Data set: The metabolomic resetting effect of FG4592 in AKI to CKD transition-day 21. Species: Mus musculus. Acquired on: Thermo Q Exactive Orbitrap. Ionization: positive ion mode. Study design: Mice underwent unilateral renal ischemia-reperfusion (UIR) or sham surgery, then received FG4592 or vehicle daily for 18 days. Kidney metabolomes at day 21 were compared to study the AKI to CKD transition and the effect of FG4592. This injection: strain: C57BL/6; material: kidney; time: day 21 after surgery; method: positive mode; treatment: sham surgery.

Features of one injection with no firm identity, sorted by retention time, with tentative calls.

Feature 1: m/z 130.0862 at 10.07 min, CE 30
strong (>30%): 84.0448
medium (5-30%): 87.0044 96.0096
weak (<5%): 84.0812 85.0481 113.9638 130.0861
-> Mass differences fit C2H6O to 84.0448. Likely formula C6H11NO2 ([M+H]+, ion C6H12NO2+). The spectrum may be mixed.

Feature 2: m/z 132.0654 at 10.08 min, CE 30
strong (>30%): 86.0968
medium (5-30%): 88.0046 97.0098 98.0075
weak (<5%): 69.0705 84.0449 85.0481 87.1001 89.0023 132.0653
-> Tentative composition C5H10NO3+. May be an in-source fragment. Some main peaks are unassigned, so the spectrum may be mixed. The spectrum may be mixed.

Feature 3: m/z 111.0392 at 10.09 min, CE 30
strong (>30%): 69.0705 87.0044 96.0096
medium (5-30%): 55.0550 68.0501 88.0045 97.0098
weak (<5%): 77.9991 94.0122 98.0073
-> No confident formula. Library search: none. The spectrum may be mixed.

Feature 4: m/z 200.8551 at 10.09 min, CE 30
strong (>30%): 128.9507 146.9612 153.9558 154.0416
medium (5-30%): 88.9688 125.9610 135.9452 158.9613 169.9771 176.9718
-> Likely inorganic or metal-containing ion. The spectrum may be mixed.

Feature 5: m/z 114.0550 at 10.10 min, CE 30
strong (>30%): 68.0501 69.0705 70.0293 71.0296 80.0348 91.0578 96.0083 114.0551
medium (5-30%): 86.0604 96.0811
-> Mass differences fit CO to 86.0604, CH2O2 to 68.0501. Likely formula C5H7NO2 ([M+H]+, ion C5H8NO2+). The spectrum may be mixed.

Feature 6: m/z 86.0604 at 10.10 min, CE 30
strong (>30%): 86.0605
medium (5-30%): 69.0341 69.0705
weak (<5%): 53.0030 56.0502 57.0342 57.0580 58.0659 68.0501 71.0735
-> Mass differences fit NH3 to 69.0341. Small ions: 69.0341 C4H5O+, 68.0501 C4H6N+, 57.0342 C3H5O+. No confident formula. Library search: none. The spectrum may be mixed.

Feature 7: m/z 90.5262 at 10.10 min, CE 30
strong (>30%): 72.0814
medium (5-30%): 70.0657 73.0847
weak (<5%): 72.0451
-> No confident formula. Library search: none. The spectrum may be mixed.

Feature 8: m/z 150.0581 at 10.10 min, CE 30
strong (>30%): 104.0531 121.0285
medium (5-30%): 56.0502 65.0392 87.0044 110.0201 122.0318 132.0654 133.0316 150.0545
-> Mass differences fit CH2O2 to 104.0531. No confident formula. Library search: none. The spectrum may be mixed.

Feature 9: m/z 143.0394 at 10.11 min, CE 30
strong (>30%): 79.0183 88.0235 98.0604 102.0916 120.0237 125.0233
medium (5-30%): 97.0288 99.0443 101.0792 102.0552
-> Small ions: 98.0604 C5H8NO+. No confident formula. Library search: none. The spectrum may be mixed.

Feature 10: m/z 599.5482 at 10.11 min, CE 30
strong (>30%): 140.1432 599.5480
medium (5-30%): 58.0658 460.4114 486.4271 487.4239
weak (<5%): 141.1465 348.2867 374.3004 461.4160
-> Tentative composition C35H67N8+.
Structure candidates for C35H66N8 [M+H]+, most likely first: CC(C)(C)CC(C)(C)Nc1nc2nc(n1)N(C1CC(C)(C)NC(C)(C)C1)CCCCCCN2C1CC(C)(C)NC(C)(C)C1 (16%); Cc1nc(NC2CCCCC2)nc(N(CCCCCCN(C)C2CC(C)(C)NC(C)(C)C2)C2CC(C)(C)NC(C)(C)C2)n1 (10%); other (74%)

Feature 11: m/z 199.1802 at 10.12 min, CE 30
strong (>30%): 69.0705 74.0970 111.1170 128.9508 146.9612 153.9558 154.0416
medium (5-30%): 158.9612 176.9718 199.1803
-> Likely formula C11H22N2O ([M+H]+, ion C11H23N2O+). Some main peaks are unassigned, so the spectrum may be mixed. The spectrum may be mixed.

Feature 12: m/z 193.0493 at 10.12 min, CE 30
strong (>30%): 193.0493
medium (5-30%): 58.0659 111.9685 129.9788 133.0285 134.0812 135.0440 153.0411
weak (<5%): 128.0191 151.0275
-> Mass differences fit C2H4O2 to 133.0285. No confident formula. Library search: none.

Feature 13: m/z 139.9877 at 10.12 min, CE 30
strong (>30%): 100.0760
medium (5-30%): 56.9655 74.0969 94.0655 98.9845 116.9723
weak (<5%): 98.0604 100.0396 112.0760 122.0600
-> No confident formula. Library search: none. The spectrum may be mixed.

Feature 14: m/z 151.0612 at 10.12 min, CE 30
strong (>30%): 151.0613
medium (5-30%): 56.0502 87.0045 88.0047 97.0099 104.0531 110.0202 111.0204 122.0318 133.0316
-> Tentative composition C5H12NO2S+. What was isolated is the M+1 isotope of that ion. The spectrum may be mixed.

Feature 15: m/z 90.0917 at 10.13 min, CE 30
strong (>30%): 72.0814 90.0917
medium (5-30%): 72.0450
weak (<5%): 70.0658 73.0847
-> Mass differences fit H2O to 72.0814. Likely Dimethylethanolamine, CN(C)CCO (C4H11NO, [M+H]+). Class: Organonitrogen compounds. The spectrum may be mixed.
Structure candidates for C4H11NO [M+H]+, most likely first: Dimethylethanolamine, CN(C)CCO (77%); other (23%)

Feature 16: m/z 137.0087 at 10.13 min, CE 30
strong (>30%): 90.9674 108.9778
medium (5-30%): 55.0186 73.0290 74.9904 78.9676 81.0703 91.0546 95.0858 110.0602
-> Mass differences fit C2H4 to 108.9778, C2H6O to 90.9674. Tentative composition C4H9OS2+. The spectrum may be mixed.

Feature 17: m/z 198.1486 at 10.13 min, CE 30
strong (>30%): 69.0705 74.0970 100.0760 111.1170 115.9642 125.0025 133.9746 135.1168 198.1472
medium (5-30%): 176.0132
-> Fragment formulas: 111.1170 C8H15+, 74.0970 C4H12N+, 69.0705 C5H9+. Tentative composition C11H20NO2+. The spectrum may be mixed.

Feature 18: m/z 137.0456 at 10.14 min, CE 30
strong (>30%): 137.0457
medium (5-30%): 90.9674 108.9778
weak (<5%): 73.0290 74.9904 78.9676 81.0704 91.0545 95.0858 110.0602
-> The ion is C5H5N4O+. This scan alone may not settle the call.

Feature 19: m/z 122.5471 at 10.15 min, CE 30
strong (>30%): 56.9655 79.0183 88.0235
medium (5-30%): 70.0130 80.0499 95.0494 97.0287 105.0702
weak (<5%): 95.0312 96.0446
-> No confident formula. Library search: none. The spectrum may be mixed.

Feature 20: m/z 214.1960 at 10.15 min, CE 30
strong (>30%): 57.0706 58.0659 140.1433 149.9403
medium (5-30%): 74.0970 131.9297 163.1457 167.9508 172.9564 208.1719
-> No confident formula. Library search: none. The spectrum may be mixed.

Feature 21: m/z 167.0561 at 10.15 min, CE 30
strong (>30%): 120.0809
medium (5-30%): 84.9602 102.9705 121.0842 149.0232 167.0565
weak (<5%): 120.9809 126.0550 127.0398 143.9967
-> Tentative composition C6H7N4O2+. This spectrum alone may not be enough to confirm it. Some main peaks are unassigned, so the spectrum may be mixed. The spectrum may be mixed.

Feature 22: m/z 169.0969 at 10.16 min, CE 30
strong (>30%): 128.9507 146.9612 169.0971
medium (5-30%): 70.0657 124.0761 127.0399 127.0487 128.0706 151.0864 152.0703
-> Tentative composition C8H13N2O2+. Some main peaks are unassigned, so the spectrum may be mixed.

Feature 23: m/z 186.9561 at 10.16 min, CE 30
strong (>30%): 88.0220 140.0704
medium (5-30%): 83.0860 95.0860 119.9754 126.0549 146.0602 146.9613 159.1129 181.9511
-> No confident formula. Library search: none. The spectrum may be mixed.

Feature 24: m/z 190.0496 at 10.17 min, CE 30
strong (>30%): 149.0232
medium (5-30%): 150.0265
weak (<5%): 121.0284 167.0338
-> Tentative composition C10H8NO3+.

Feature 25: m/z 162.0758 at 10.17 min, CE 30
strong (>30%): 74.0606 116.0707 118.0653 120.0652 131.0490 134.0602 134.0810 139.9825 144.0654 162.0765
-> Mass differences fit H2O to 144.0654, CO to 134.0810, C2H2O to 120.0652, CH2O2 to 116.0707. Main product ions: 134.0810 C5H12NO3+, 120.0652 C4H10NO3+, 116.0707 C5H10NO2+. Likely formula C6H11NO4 ([M+H]+, ion C6H12NO4+). The spectrum may be mixed.

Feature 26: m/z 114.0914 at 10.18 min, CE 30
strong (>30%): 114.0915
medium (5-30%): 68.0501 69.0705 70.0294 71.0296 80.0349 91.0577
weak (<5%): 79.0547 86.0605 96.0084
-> Mass differences fit C2H4 to 86.0605, H2O + NH3 to 79.0547, CH3NO to 69.0705, C2H6O to 68.0501. Assigned ions: 79.0547 C6H7+, 70.0294 C3H4NO+, 69.0705 C5H9+, 68.0501 C4H6N+. Likely formula C6H11NO ([M+H]+, ion C6H12NO+). The spectrum may be mixed.
Structure candidates for C6H11NO [M+H]+, most likely first: Caprolactam, OC1=NCCCCC1 (22%); 2-hydroxyhexanenitrile, CCCCC(O)C#N (4%); other (74%)

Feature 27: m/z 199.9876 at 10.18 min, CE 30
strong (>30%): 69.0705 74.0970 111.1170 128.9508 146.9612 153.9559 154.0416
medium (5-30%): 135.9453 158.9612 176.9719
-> Reads as iron adduct ion (FeC5H8N2O3+). The spectrum may be mixed.

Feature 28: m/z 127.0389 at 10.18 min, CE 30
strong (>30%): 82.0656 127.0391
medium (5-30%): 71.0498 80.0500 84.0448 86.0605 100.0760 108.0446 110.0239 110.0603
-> Small ions: 71.0498 C4H7O+. No confident formula. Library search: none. The spectrum may be mixed.

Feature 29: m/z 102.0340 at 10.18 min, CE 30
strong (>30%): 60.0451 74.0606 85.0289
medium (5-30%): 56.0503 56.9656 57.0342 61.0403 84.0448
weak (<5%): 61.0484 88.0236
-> No confident formula. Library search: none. The spectrum may be mixed.

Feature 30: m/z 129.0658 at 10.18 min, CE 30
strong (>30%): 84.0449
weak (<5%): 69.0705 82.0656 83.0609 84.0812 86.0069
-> Mass differences fit CH3NO to 84.0449. Likely Glutamine, NC(=O)CCC(N)C(=O)O (C5H10N2O3, [M+H-H2O]+). Class: Carboxylic acids and derivatives. The spectrum may be mixed.
Structure candidates for C5H10N2O3 [M+H-H2O]+, most likely first: Glutamine, NC(=O)CCC(N)C(=O)O (86%); other (14%)

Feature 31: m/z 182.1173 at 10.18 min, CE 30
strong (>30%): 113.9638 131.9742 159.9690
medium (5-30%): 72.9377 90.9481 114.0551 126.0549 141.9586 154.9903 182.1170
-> Mass differences fit C4H8 to 126.0549, C5H8 to 114.0551. Tentative composition C10H16NO2+. Some main peaks are unassigned, so the spectrum may be mixed.

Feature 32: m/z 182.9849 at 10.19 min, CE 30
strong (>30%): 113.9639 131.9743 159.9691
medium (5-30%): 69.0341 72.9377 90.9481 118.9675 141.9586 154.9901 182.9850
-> Likely inorganic or metal-containing ion.

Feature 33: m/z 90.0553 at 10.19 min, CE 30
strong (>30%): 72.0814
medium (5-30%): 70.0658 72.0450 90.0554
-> Mass differences fit H2O to 72.0450. The ion is C3H8NO2+. Some main peaks are unassigned, so the spectrum may be mixed.

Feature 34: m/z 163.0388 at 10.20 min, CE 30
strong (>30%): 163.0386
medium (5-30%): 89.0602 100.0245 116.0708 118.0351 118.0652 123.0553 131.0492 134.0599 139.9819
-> Small ions: 116.0708 C5H10NO2+, 89.0602 C4H9O2+. Often a marker: 89.0602 (polyethylene glycol unit); isomers are possible. No confident formula. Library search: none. The spectrum may be mixed.
